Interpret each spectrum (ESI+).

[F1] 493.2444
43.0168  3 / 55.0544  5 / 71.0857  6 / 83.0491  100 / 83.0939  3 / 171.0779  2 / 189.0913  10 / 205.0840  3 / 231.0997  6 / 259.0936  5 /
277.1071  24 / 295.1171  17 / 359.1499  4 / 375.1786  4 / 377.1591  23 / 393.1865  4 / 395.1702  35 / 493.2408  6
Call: Likely formula C26H36O9 ([M+H]+, ion C26H37O9+). A better scan would help confirm this. Estimated probability 0.90. Elutes at 2.6 min.
Peak formulas, by exact mass: 493.2408 C26H37O9+ precursor | 395.1702 C20H27O8+ | 377.1591 C20H25O7+ | 375.1786 C21H27O6+ | 295.1171 C15H19O6+ | 277.1071 C15H17O5+ | 231.0997 C14H15O3+ | 189.0913 C12H13O2+ | 83.0491 C5H7O+ | 71.0857 C5H11+ | 55.0544 C4H7+

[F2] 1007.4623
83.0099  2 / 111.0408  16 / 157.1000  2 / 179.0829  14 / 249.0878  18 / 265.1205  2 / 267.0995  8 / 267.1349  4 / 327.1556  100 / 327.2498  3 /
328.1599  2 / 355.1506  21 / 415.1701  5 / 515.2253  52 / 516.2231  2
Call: Tentative composition C52H72NaO18+. Estimated probability 0.85. Elutes at 2.7 min.
Peak formulas, by exact mass: 327.1556 C18H24NaO4+ | 267.1349 C16H20NaO2+ | 249.0878 C15H14NaO2+ | 111.0408 C4H8NaO2+

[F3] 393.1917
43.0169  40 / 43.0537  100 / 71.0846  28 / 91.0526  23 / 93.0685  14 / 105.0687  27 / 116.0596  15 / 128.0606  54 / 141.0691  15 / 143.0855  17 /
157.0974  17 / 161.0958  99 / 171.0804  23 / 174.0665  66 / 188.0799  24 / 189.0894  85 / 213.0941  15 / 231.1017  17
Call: Tentative composition C21H29O7+. Estimated probability 0.59. Elutes at 2.6 min.
Peak formulas, by exact mass: 231.1017 C14H15O3+ | 189.0894 C12H13O2+ | 174.0665 C11H10O2+• | 171.0804 C12H11O+ | 161.0958 C11H13O+ | 143.0855 C11H11+ | 141.0691 C11H9+ | 128.0606 C10H8+• | 105.0687 C8H9+ | 93.0685 C7H9+ | 71.0846 C5H11+ | 43.0537 C3H7+ | 43.0169 C2H3O+

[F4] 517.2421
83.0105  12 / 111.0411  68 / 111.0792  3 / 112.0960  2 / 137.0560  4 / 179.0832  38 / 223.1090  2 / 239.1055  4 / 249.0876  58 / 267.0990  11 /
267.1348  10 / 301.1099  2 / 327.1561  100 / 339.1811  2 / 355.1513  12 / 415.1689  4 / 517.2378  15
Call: Tentative composition C28H37O9+. A better scan would help confirm this. Much of the strong signal is not assigned to this ion. Elutes at 2.8 min.

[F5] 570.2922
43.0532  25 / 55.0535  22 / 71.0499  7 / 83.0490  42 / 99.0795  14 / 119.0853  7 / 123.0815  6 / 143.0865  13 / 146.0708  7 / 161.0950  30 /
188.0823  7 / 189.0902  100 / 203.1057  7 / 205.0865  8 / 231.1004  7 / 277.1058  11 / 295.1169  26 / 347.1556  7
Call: Likely formula C28H40O11 ([M+NH4]+, ion C28H44NO11+). A better scan would help confirm this. Estimated probability 0.89. Elutes at 2.6 min.
Peak formulas, by exact mass: 347.1556 C12H27O11+ | 295.1169 C15H19O6+ | 277.1058 C15H17O5+ | 231.1004 C14H15O3+ | 205.0865 C12H13O3+ | 203.1057 C13H15O2+ | 189.0902 C12H13O2+ | 161.0950 C11H13O+ | 119.0853 C9H11+ | 99.0795 C6H11O+ | 83.0490 C5H7O+ | 71.0499 C4H7O+ | 55.0535 C4H7+ | 43.0532 C3H7+
Chance of each structure for C28H40O11 [M+NH4]+: 15% CC=C(C)C(=O)OC1C(C)=C2C(C1OC(=O)CCCCC)C(C)(OC(C)=O)CC(O)C1(O)C2OC(=O)C1(C)O | 85% none of these

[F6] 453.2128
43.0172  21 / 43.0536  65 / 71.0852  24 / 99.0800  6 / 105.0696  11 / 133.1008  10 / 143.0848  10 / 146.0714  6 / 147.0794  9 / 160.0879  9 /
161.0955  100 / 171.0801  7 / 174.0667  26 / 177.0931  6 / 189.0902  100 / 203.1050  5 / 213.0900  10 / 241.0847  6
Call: Likely formula C23H32O9 ([M+H]+, ion C23H33O9+). Estimated probability 0.76. Elutes at 2.6 min.
Peak formulas, by exact mass: 241.0847 C15H13O3+ | 213.0900 C14H13O2+ | 203.1050 C13H15O2+ | 189.0902 C12H13O2+ | 174.0667 C11H10O2+• | 171.0801 C12H11O+ | 161.0955 C11H13O+ | 147.0794 C10H11O+ | 143.0848 C11H11+ | 133.1008 C10H13+ | 105.0696 C8H9+ | 99.0800 C6H11O+ | 71.0852 C5H11+ | 43.0536 C3H7+ | 43.0172 C2H3O+

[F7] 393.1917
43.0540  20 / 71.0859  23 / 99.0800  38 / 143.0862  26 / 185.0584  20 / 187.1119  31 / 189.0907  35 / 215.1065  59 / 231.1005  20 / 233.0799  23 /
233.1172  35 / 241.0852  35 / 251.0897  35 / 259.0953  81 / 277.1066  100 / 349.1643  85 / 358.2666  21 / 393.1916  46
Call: Likely formula C21H28O7 ([M+H]+, ion C21H29O7+). Estimated probability 0.79. Elutes at 2.8 min.
Peak formulas, by exact mass: 393.1916 C21H29O7+ precursor | 349.1643 C19H25O6+ | 277.1066 C15H17O5+ | 259.0953 C15H15O4+ | 251.0897 C13H15O5+ | 233.1172 C14H17O3+ | 233.0799 C13H13O4+ | 231.1005 C14H15O3+ | 215.1065 C14H15O2+ | 189.0907 C12H13O2+ | 187.1119 C13H15O+ | 185.0584 C12H9O2+ | 143.0862 C11H11+ | 99.0800 C6H11O+ | 71.0859 C5H11+ | 43.0540 C3H7+

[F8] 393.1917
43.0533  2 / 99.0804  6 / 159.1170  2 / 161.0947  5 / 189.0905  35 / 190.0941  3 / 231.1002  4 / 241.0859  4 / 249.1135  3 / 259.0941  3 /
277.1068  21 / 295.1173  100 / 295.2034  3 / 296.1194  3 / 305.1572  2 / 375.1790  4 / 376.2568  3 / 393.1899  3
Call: Likely formula C21H28O7 ([M+H]+, ion C21H29O7+). A better scan would help confirm this. Estimated probability 0.85. Elutes at 2.6 min.
Peak formulas, by exact mass: 393.1899 C21H29O7+ precursor | 375.1790 C21H27O6+ | 295.1173 C15H19O6+ | 277.1068 C15H17O5+ | 231.1002 C14H15O3+ | 189.0905 C12H13O2+ | 161.0947 C11H13O+ | 99.0804 C6H11O+

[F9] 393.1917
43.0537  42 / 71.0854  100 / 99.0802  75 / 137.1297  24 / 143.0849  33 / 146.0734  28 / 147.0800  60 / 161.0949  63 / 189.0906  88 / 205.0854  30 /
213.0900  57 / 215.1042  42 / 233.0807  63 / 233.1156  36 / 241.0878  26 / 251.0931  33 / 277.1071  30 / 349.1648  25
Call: Likely formula C21H28O7 ([M+H]+, ion C21H29O7+). Estimated probability 0.78. Elutes at 2.8 min.
Peak formulas, by exact mass: 349.1648 C19H25O6+ | 277.1071 C15H17O5+ | 233.1156 C14H17O3+ | 233.0807 C13H13O4+ | 213.0900 C14H13O2+ | 205.0854 C12H13O3+ | 189.0906 C12H13O2+ | 161.0949 C11H13O+ | 147.0800 C10H11O+ | 146.0734 C10H10O+• | 143.0849 C11H11+ | 99.0802 C6H11O+ | 71.0854 C5H11+ | 43.0537 C3H7+

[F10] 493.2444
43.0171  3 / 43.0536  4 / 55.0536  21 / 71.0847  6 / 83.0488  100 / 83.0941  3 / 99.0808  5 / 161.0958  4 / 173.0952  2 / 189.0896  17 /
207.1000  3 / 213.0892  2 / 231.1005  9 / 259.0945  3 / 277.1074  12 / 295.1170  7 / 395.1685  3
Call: Likely formula C26H36O9 ([M+H]+, ion C26H37O9+). A better scan would help confirm this. Estimated probability 0.82. Elutes at 2.6 min.
Peak formulas, by exact mass: 295.1170 C15H19O6+ | 277.1074 C15H17O5+ | 231.1005 C14H15O3+ | 189.0896 C12H13O2+ | 161.0958 C11H13O+ | 99.0808 C6H11O+ | 83.0488 C5H7O+ | 71.0847 C5H11+ | 55.0536 C4H7+

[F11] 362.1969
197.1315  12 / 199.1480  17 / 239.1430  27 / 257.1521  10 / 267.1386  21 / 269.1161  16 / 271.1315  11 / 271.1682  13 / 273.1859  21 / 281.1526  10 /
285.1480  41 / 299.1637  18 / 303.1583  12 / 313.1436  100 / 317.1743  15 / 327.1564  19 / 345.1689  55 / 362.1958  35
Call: Likely calcium adduct ion: CaC16H34O6+. Estimated probability 0.81. Elutes at 2.5 min.

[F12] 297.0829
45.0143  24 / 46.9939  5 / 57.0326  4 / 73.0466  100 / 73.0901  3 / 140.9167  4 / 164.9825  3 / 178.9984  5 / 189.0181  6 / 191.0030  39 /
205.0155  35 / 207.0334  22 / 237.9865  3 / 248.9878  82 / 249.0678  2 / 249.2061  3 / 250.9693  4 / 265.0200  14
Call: Reads as siloxane background ion. Estimated probability 0.95. Elutes at 2.7 min.

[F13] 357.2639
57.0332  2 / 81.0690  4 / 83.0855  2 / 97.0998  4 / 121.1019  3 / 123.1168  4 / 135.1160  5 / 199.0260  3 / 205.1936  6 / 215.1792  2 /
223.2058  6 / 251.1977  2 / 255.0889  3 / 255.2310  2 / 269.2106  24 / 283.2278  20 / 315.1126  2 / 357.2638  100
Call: Likely formula C20H36O5 ([M+H]+, ion C20H37O5+). A better scan would help confirm this. Estimated probability 0.88. Elutes at 2.8 min.
Peak formulas, by exact mass: 357.2638 C20H37O5+ precursor | 283.2278 C17H31O3+ | 269.2106 C16H29O3+ | 255.2310 C16H31O2+ | 223.2058 C15H27O+ | 205.1936 C15H25+ | 135.1160 C10H15+ | 123.1168 C9H15+ | 121.1019 C9H13+ | 97.0998 C7H13+ | 83.0855 C6H11+ | 81.0690 C6H9+ | 57.0332 C3H5O+

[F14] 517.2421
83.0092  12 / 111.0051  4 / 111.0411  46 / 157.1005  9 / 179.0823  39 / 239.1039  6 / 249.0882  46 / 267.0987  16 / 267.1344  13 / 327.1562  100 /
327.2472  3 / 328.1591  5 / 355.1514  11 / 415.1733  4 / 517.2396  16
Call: Tentative composition C28H37O9+. A better scan would help confirm this. Much of the strong signal is not assigned to this ion. Elutes at 2.7 min.

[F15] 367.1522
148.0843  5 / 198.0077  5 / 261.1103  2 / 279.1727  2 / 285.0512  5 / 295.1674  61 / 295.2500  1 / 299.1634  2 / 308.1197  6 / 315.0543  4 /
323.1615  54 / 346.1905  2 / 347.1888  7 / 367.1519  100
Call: Tentative composition C20H24NaO5+. Estimated probability 0.53. Elutes at 2.6 min.
Peak formulas, by exact mass: 367.1519 C20H24NaO5+ precursor | 323.1615 C19H24NaO3+

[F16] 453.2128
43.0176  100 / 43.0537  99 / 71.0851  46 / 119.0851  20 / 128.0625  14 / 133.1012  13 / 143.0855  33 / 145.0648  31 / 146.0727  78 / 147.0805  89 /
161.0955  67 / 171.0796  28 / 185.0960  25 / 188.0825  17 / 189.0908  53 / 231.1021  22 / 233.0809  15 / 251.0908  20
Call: Likely formula C23H32O9 ([M+H]+, ion C23H33O9+). Estimated probability 0.81. Elutes at 2.8 min.
Peak formulas, by exact mass: 251.0908 C13H15O5+ | 233.0809 C13H13O4+ | 231.1021 C14H15O3+ | 189.0908 C12H13O2+ | 188.0825 C12H12O2+• | 185.0960 C13H13O+ | 171.0796 C12H11O+ | 161.0955 C11H13O+ | 147.0805 C10H11O+ | 146.0727 C10H10O+• | 145.0648 C10H9O+ | 143.0855 C11H11+ | 133.1012 C10H13+ | 128.0625 C10H8+• | 119.0851 C9H11+ | 71.0851 C5H11+ | 43.0537 C3H7+ | 43.0176 C2H3O+

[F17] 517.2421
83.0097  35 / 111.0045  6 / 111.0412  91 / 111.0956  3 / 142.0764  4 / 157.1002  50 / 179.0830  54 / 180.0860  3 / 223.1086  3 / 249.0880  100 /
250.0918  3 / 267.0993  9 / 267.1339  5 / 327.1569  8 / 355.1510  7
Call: Likely formula C26H38O9 ([M+Na]+, ion C26H38NaO9+). Another ion of the same compound would help confirm this. Estimated probability 0.71. Elutes at 2.7 min.
Peak formulas, by exact mass: 355.1510 C19H24NaO5+ | 267.1339 C16H20NaO2+ | 249.0880 C15H14NaO2+ | 157.1002 C12H13+ | 111.0412 C4H8NaO2+ | 111.0045 C3H4NaO3+ | 83.0097 C2H4NaO2+

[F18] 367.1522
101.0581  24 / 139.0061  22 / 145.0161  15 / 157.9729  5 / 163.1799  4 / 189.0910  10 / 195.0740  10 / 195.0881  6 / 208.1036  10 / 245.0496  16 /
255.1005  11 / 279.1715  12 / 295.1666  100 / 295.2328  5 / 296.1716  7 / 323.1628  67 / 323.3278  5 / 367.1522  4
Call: Tentative composition C20H24NaO5+. A better scan would help confirm this. Estimated probability 0.88. Elutes at 2.6 min.
Peak formulas, by exact mass: 367.1522 C20H24NaO5+ precursor | 323.1628 C19H24NaO3+ | 255.1005 C16H15O3+ | 189.0910 C12H13O2+

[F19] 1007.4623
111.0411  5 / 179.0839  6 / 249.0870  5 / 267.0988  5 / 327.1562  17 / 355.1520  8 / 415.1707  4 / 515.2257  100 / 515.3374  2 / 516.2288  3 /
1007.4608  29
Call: Tentative composition C52H72NaO18+. Estimated probability 0.85. Elutes at 2.7 min.
Peak formulas, by exact mass: 1007.4608 C52H72NaO18+ precursor | 249.0870 C15H14NaO2+ | 111.0411 C4H8NaO2+

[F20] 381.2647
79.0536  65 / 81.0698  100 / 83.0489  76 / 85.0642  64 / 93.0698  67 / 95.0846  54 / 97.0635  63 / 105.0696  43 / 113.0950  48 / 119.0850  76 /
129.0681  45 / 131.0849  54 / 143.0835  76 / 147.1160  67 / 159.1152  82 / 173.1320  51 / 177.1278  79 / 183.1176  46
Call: Tentative composition C22H37O5+. Estimated probability 0.86. Elutes at 2.8 min.
Peak formulas, by exact mass: 183.1176 C14H15+ | 177.1278 C12H17O+ | 173.1320 C13H17+ | 159.1152 C12H15+ | 147.1160 C11H15+ | 131.0849 C10H11+ | 119.0850 C9H11+ | 113.0950 C7H13O+ | 105.0696 C8H9+ | 97.0635 C6H9O+ | 95.0846 C7H11+ | 93.0698 C7H9+ | 85.0642 C5H9O+ | 83.0489 C5H7O+ | 81.0698 C6H9+ | 79.0536 C6H7+

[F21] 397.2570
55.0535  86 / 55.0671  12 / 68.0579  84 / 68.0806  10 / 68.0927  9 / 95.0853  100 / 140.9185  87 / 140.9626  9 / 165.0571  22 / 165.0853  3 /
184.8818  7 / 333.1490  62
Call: Tentative composition C22H37O6+. A better scan would help confirm this. Much of the strong signal is not assigned to this ion. Elutes at 2.8 min.

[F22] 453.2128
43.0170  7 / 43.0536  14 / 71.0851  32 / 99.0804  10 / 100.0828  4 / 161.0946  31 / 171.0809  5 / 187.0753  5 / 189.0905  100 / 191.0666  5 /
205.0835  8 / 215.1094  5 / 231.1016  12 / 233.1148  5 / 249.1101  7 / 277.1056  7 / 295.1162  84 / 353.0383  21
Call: Likely formula C23H32O9 ([M+H]+, ion C23H33O9+). A better scan would help confirm this. Estimated probability 0.75. Elutes at 2.6 min.
Peak formulas, by exact mass: 295.1162 C15H19O6+ | 277.1056 C15H17O5+ | 249.1101 C14H17O4+ | 231.1016 C14H15O3+ | 189.0905 C12H13O2+ | 187.0753 C12H11O2+ | 171.0809 C12H11O+ | 161.0946 C11H13O+ | 99.0804 C6H11O+ | 71.0851 C5H11+ | 43.0536 C3H7+ | 43.0170 C2H3O+

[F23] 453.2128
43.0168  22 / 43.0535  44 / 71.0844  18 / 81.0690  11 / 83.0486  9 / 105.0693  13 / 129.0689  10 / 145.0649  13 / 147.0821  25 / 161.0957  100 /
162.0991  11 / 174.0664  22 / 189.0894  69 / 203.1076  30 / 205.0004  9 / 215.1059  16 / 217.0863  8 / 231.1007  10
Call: Likely formula C23H32O9 ([M+H]+, ion C23H33O9+). A better scan would help confirm this. Estimated probability 0.75. Elutes at 2.6 min.
Peak formulas, by exact mass: 231.1007 C14H15O3+ | 217.0863 C13H13O3+ | 215.1059 C14H15O2+ | 203.1076 C13H15O2+ | 189.0894 C12H13O2+ | 174.0664 C11H10O2+• | 161.0957 C11H13O+ | 145.0649 C10H9O+ | 129.0689 C10H9+ | 105.0693 C8H9+ | 83.0486 C5H7O+ | 81.0690 C6H9+ | 71.0844 C5H11+ | 43.0535 C3H7+ | 43.0168 C2H3O+

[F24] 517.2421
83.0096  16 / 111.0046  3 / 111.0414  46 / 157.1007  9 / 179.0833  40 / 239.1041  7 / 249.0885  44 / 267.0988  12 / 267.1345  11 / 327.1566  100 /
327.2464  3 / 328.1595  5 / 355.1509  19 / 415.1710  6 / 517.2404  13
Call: Tentative composition C28H37O9+. A better scan would help confirm this. Estimated probability 0.65. Elutes at 2.8 min.
Peak formulas, by exact mass: 517.2404 C28H37O9+ precursor | 415.1710 C23H27O7+ | 355.1509 C21H23O5+ | 327.1566 C20H23O4+ | 267.0988 C17H15O3+ | 249.0885 C17H13O2+ | 157.1007 C12H13+

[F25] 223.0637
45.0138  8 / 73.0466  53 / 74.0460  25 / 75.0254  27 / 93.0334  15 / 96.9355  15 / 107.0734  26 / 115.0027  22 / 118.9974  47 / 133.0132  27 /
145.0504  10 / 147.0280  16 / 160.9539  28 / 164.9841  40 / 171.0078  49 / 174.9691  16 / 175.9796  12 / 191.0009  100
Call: Tentative composition C9H19S3+. Much of the strong signal is not assigned to this ion. Elutes at 2.7 min.

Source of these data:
Species: Thapsia garganica
Preparation in this study: Tissues snap frozen, stored at -20C, extracted and analysed by LC-MS on an Agilent 6545 Q-TOF.
Data set: Thapsia Chemical Defense
Keywords: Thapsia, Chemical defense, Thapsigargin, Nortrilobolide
